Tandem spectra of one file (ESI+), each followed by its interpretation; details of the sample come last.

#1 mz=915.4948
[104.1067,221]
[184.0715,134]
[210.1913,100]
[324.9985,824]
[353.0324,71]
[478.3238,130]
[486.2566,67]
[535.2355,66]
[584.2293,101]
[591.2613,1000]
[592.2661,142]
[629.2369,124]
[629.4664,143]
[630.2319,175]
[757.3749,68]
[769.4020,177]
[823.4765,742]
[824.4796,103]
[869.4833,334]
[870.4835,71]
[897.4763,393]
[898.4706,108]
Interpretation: Losses from the precursor: NH3 to 898.4706. Low-mass fragments fit 104.1067 C5H14NO+. Often a marker: 104.1067 (choline); isomers are possible. No confident formula. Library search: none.

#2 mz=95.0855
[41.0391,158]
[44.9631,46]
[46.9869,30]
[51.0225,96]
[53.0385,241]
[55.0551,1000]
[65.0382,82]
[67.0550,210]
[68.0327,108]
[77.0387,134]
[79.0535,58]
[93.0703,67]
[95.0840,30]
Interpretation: Ion formula probably C7H11+. The call may need more than this one scan. Confidence 0.84.
Peak formulas, by exact mass: 41.0391 C3H5+ (C4H6 lost) | 51.0225 C4H3+ (C3H8 lost) | 53.0385 C4H5+ (C3H6 lost) | 55.0551 C4H7+ (C3H4 lost) | 65.0382 C5H5+ (C2H6 lost) | 67.0550 C5H7+ (C2H4 lost) | 79.0535 C6H7+ (CH4 lost)

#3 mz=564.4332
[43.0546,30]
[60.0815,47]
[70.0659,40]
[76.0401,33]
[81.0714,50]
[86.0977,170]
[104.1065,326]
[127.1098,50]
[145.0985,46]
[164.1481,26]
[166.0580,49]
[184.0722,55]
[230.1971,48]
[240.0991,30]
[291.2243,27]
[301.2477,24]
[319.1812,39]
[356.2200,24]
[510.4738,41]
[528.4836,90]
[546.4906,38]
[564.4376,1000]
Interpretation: Low-mass fragments fit 104.1065 C5H14NO+, 70.0659 C4H8N+, 60.0815 C3H10N+, 43.0546 C3H7+. Often a marker: 104.1065 (choline); isomers are possible. No confident formula. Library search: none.

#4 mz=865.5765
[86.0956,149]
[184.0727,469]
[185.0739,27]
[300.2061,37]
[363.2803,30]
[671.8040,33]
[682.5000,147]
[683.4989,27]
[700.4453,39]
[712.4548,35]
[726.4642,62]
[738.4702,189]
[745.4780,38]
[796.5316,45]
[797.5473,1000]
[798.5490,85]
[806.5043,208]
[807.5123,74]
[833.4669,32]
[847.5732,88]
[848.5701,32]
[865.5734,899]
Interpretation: Losses from the precursor: C3H9N to 806.5043. Low-mass fragments fit 86.0956 C5H12N+. No confident formula. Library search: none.

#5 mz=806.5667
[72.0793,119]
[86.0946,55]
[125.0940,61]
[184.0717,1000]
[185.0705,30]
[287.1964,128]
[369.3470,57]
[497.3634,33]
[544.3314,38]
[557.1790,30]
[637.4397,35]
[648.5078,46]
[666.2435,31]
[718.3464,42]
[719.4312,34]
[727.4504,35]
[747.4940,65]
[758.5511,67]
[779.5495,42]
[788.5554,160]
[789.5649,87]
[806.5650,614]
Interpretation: Ion formula C46H81NO8P+; adduct and structure open. A better scan would help confirm this.

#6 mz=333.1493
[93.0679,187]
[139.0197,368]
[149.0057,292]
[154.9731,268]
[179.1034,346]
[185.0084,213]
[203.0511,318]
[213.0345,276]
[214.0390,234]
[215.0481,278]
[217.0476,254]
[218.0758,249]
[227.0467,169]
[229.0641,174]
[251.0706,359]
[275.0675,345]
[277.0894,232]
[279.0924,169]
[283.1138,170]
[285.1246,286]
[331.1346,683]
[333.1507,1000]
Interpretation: No confident formula. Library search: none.

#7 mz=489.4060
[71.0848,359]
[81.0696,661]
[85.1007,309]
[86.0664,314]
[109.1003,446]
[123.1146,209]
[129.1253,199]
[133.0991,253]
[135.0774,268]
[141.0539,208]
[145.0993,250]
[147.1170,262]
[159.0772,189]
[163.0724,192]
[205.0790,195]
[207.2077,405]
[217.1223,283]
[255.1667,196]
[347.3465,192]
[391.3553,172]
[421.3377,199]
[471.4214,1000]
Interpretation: Low-mass fragments fit 147.1170 C11H15+, 109.1003 C8H13+, 85.1007 C6H13+, 81.0696 C6H9+, 71.0848 C5H11+. No confident formula. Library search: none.

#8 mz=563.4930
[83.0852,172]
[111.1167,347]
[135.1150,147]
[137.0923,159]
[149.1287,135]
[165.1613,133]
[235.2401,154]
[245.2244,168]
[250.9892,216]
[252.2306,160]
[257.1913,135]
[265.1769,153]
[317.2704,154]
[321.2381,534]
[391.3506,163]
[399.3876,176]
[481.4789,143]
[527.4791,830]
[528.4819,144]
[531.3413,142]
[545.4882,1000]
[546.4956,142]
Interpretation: Low-mass fragments fit 111.1167 C8H15+, 83.0852 C6H11+. No confident formula. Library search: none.

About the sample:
Organism: Homo sapiens
Acquired on: 6545 Q-TOF LC/MS
Title: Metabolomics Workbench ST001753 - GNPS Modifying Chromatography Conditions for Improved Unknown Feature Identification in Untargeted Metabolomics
